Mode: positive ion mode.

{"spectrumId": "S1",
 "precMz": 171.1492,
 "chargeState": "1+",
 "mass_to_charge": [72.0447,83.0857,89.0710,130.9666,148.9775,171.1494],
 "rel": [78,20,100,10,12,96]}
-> Tentatively 3-Cyclohexyl-1,1-dimethylurea, CN(C)C(=O)NC1CCCCC1 (C9H18N2O, [M+H]+). Confidence 0.58. Eluted at 7.4 min.
Peak formulas, by exact mass: 72.0447 C3H6NO+ (loss of C6H13N); 83.0857 C6H11+ (loss of C3H8N2O); 89.0710 C3H9N2O+ (loss of C6H10); 171.1494 C9H19N2O+ (precursor)
Candidates for C9H18N2O [M+H]+, with the chance of each: 3-Cyclohexyl-1,1-dimethylurea, CN(C)C(=O)NC1CCCCC1: 0.58; something else: 0.42

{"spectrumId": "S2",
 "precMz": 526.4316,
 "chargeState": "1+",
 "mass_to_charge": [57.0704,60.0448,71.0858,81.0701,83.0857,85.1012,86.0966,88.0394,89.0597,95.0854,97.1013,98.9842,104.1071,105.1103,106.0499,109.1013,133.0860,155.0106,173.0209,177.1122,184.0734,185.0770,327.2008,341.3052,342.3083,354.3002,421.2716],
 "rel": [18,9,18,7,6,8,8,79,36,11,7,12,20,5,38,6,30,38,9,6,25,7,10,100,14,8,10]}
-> Ion formula C27H60NO8+; adduct and structure open. Likely class: Organooxygen compounds. This scan alone may not settle the call. Confidence 0.96. Eluted at 7.4 min.
Peak formulas, by exact mass: 57.0704 C4H9+; 71.0858 C5H11+; 81.0701 C6H9+; 83.0857 C6H11+; 85.1012 C6H13+; 95.0854 C7H11+; 97.1013 C7H13+; 109.1013 C8H13+; 184.0734 C9H12O4+•; 327.2008 C14H31O8+ (loss of C13H29N)

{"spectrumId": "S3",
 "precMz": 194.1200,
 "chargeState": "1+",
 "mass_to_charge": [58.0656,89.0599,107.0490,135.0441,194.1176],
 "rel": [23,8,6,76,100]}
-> Ion C11H16NO2+, likely [M+H]+ of C11H15NO2; structure open. Confidence 0.83. Eluted at 7.3 min.
Peak formulas, by exact mass: 58.0656 C3H8N+ (loss of C8H8O2); 107.0490 C7H7O+ (loss of C4H9NO); 135.0441 C8H7O2+ (loss of C3H9N); 194.1176 C11H16NO2+ (precursor)
Candidates for C11H15NO2 [M+H]+, with the chance of each: Butyl 4-aminobenzoate, CCCCOC(=O)c1ccc(N)cc1: 0.20; pentyl pyridine-4-carboxylate, CCCCCOC(=O)c1ccncc1: 0.04; something else: 0.76

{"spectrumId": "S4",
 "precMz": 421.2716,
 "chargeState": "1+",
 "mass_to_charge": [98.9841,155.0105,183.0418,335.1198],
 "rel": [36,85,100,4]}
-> Ion formula probably C21H42O6P+. Confidence 0.58. Eluted at 7.2 min.
Peak formulas, by exact mass: 98.9841 H4O4P+; 155.0105 C3H8O5P+; 183.0418 C5H12O5P+

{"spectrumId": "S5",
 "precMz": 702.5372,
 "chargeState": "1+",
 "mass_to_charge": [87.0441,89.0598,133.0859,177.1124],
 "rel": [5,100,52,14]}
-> Ion formula probably C35H76NO12+. Confidence 0.58. Eluted at 7.2 min.
Peak formulas, by exact mass: 87.0441 C4H7O2+; 89.0598 C4H9O2+; 133.0859 C6H13O3+; 177.1124 C8H17O4+
Candidates for C35H72O12 [M+NH4]+, with the chance of each: CCCCCCCCCCCCCOCCOCCOCCOCCOCCOCCOCCOCCOCCOCCOCCO: 0.41; something else: 0.59

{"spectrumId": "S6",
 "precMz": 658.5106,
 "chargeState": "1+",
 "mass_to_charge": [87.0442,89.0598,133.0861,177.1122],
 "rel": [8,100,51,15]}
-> Ion C33H72NO11+, likely [M+NH4]+ of C33H68O11; structure open. Likely class: Organooxygen compounds. Confidence 0.78. Eluted at 7.2 min.
Peak formulas, by exact mass: 87.0442 C4H7O2+; 89.0598 C4H9O2+; 133.0861 C6H13O3+; 177.1122 C8H17O4+
Candidates for C33H68O11 [M+NH4]+, with the chance of each: C13-Alcohol-10-ethoxylate, CCCCCCCCCCCCCOCCOCCOCCOCCOCCOCCOCCOCCOCCOCCO: 0.23; CCCCCCCCCCCC(C)OCCOCCOCCOCCOCCOCCOCCOCCOCCOCCO: 0.20; CC(C)CCCCCCCCCCOCCOCCOCCOCCOCCOCCOCCOCCOCCOCCO: 0.05; something else: 0.52

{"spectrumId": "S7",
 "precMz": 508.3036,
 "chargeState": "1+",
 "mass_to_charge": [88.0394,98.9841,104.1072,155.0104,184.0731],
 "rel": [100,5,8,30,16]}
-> Ion formula probably C24H47NO8P+. Likely class: Glycerophospholipids. Confidence 0.81. Eluted at 7.3 min.
Peak formulas, by exact mass: 88.0394 C3H6NO2+; 98.9841 H4O4P+; 104.1072 C5H14NO+; 155.0104 C3H8O5P+; 184.0731 C5H15NO4P+

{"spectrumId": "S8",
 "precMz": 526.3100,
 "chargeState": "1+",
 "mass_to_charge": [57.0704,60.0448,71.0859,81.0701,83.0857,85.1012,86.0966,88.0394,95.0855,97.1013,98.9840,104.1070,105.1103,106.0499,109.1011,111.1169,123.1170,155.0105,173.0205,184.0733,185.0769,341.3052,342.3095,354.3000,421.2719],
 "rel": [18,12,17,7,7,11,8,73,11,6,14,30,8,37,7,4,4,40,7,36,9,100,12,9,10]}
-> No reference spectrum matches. No confident formula. By mass alone: 109.1011 C8H13+, 106.0499 C3H8NO3+, 104.1070 C5H14NO+, 97.1013 C7H13+, 95.0855 C7H11+, 88.0394 C3H6NO2+, 86.0966 C5H12N+, 85.1012 C6H13+, 83.0857 C6H11+, 81.0701 C6H9+, 71.0859 C5H11+, 60.0448 C2H6NO+, 57.0704 C4H9+. Possible markers: 104.1070 (choline). Eluted at 7.1 min.

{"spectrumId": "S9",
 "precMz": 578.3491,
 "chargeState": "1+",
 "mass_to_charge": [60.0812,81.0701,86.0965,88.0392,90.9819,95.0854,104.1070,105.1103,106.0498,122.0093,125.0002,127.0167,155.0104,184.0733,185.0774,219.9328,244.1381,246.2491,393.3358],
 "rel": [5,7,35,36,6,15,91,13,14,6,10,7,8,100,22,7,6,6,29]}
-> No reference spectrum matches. No confident formula. By mass alone: 106.0498 C3H8NO3+, 104.1070 C5H14NO+, 95.0854 C7H11+, 88.0392 C3H6NO2+, 86.0965 C5H12N+, 81.0701 C6H9+, 60.0812 C3H10N+. Possible markers: 104.1070 (choline). Eluted at 7.1 min.

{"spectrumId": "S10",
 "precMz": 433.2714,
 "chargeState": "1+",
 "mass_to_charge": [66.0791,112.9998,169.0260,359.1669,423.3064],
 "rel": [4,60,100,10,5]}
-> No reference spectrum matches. Candidate ion formulas, none certain: C22H42O6P+ (70% of fragment height). Eluted at 7.2 min.

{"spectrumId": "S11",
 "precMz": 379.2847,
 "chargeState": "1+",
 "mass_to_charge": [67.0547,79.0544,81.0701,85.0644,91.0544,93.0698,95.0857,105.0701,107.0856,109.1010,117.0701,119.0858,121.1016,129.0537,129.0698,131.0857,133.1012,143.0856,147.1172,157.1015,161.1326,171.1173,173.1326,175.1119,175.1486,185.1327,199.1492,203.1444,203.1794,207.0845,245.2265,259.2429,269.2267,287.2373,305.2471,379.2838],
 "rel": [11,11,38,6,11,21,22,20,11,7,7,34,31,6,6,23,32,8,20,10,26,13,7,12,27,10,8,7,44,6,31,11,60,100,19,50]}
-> Ion C23H39O4+, likely [M+H]+ of C23H38O4; structure open. Likely class: Glycerolipids. Confidence 0.98. Eluted at 7.2 min.
Peak formulas, by exact mass: 67.0547 C5H7+; 79.0544 C6H7+; 81.0701 C6H9+; 85.0644 C5H9O+; 91.0544 C7H7+; 93.0698 C7H9+; 95.0857 C7H11+; 105.0701 C8H9+; 107.0856 C8H11+; 109.1010 C8H13+; 117.0701 C9H9+; 119.0858 C9H11+; 121.1016 C9H13+; 129.0698 C10H9+; 131.0857 C10H11+; 133.1012 C10H13+; 143.0856 C11H11+; 147.1172 C11H15+; 157.1015 C12H13+; 161.1326 C12H17+; 171.1173 C13H15+; 173.1326 C13H17+; 175.1119 C12H15O+; 175.1486 C13H19+; 185.1327 C14H17+ (loss of C9H22O4); 199.1492 C15H19+ (loss of C8H20O4); 203.1794 C15H23+ (loss of C8H16O4); 245.2265 C18H29+ (loss of C5H10O4); 259.2429 C19H31+ (loss of C4H8O4); 269.2267 C20H29+ (loss of C3H10O4); 287.2373 C20H31O+ (loss of C3H8O3); 305.2471 C20H33O2+ (loss of C3H6O2); 379.2838 C23H39O4+ (precursor)

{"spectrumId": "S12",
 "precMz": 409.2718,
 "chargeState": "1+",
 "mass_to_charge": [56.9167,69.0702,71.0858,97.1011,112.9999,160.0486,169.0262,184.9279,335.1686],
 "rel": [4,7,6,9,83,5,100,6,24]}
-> Ion C20H42O6P+, likely [M+H]+ of C20H41O6P; structure open. This scan alone may not settle the call. Confidence 0.82. Eluted at 7.3 min.
Peak formulas, by exact mass: 69.0702 C5H9+; 71.0858 C5H11+; 97.1011 C7H13+; 112.9999 CH6O4P+; 169.0262 C4H10O5P+
Candidates for C20H41O6P [M+H]+, with the chance of each: CCCCCCCCCCCCCCCC1OCC(COP(=O)(O)OC)O1 (in silico): 0.15; something else: 0.85

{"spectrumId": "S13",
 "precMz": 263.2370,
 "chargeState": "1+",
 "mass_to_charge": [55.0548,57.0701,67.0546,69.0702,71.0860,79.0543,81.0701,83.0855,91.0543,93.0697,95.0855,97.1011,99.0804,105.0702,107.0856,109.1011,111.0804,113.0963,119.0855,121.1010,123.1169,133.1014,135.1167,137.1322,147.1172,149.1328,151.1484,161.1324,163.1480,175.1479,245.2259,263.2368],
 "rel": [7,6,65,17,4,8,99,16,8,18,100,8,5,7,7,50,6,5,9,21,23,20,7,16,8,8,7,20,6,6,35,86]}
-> Ion formula C18H31O+; adduct and structure open. Likely class: Fatty Acyls. Confidence 1.00. Eluted at 7.2 min.
Peak formulas, by exact mass: 55.0548 C4H7+; 57.0701 C4H9+; 67.0546 C5H7+ (loss of C13H24O); 69.0702 C5H9+ (loss of C13H22O); 71.0860 C5H11+ (loss of C13H20O); 79.0543 C6H7+ (loss of C12H24O); 81.0701 C6H9+ (loss of C12H22O); 83.0855 C6H11+ (loss of C12H20O); 91.0543 C7H7+ (loss of C11H24O); 93.0697 C7H9+ (loss of C11H22O); 95.0855 C7H11+ (loss of C11H20O); 97.1011 C7H13+ (loss of C11H18O); 99.0804 C6H11O+ (loss of C12H20); 105.0702 C8H9+ (loss of C10H22O); 107.0856 C8H11+ (loss of C10H20O); 109.1011 C8H13+ (loss of C10H18O); 111.0804 C7H11O+ (loss of C11H20); 113.0963 C7H13O+ (loss of C11H18); 119.0855 C9H11+ (loss of C9H20O); 121.1010 C9H13+ (loss of C9H18O); 123.1169 C9H15+ (loss of C9H16O); 133.1014 C10H13+ (loss of C8H18O); 135.1167 C10H15+ (loss of C8H16O); 137.1322 C10H17+ (loss of C8H14O); 147.1172 C11H15+ (loss of C7H16O); 149.1328 C11H17+ (loss of C7H14O); 151.1484 C11H19+ (loss of C7H12O); 161.1324 C12H17+ (loss of C6H14O); 163.1480 C12H19+ (loss of C6H12O); 175.1479 C13H19+ (loss of C5H12O); 245.2259 C18H29+ (loss of H2O); 263.2368 C18H31O+ (precursor)

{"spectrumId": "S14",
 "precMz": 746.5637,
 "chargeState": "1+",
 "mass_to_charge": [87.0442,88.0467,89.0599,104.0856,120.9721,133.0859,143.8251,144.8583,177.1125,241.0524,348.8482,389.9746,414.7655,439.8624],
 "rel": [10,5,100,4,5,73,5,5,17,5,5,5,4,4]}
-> Ion C37H80NO13+, likely [M+NH4]+ of C37H76O13; structure open. Likely class: Organooxygen compounds. Confidence 0.87. Eluted at 7.2 min.
Peak formulas, by exact mass: 87.0442 C4H7O2+; 89.0599 C4H9O2+; 133.0859 C6H13O3+; 177.1125 C8H17O4+
Candidates for C37H76O13 [M+NH4]+, with the chance of each: CCCCCCCCCCCCCOCCOCCOCCOCCOCCOCCOCCOCCOCCOCCOCCOCCO: 0.46; CC(C)CCCCCCCCCCOCCOCCOCCOCCOCCOCCOCCOCCOCCOCCOCCOCCO: 0.04; something else: 0.50

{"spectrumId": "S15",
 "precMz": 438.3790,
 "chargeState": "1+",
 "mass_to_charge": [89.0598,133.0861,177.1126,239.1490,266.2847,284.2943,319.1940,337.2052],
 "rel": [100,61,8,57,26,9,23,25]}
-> Ion C23H52NO6+, likely [M+NH4]+ of C23H48O6; structure open. Likely class: Organooxygen compounds. Confidence 0.84. Eluted at 7.3 min.
Peak formulas, by exact mass: 239.1490 C10H23O6+ (loss of C13H29N)
Candidates for C23H48O6 [M+NH4]+, with the chance of each: CCCCCCCCCCCC(C)OCCOCCOCCOCCOCCO (in silico): 0.12; 2-[2-[2-[2-(2-tridecoxyethoxy)ethoxy]ethoxy]ethoxy]ethanol, CCCCCCCCCCCCCOCCOCCOCCOCCOCCO: 0.11; something else: 0.77

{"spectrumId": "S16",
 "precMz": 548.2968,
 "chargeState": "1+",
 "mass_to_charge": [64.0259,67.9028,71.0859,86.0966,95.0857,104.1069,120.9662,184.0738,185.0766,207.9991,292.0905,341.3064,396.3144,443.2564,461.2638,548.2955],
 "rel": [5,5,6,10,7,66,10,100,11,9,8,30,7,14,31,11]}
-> Ion formula probably C24H48NNaO9P+. Likely class: Glycerophospholipids. This scan alone may not settle the call. Confidence 0.89. Eluted at 7.2 min.
Peak formulas, by exact mass: 71.0859 C5H11+; 86.0966 C5H12N+; 95.0857 C7H11+; 104.1069 C5H14NO+; 207.9991 C3H8NNaO6P+; 341.3064 C21H41O3+; 443.2564 C23H40O6P+ (loss of CH8NNaO3); 461.2638 C21H43NaO7P+ (loss of C3H5NO2); 548.2955 C24H48NNaO9P+ (precursor)

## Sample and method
Organism: Mus musculus
Acquired on: Q Exactive
Method: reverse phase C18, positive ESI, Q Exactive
Extract: methanol-water (1:1)
Title: ABX 3D Mouse Plates 1-16
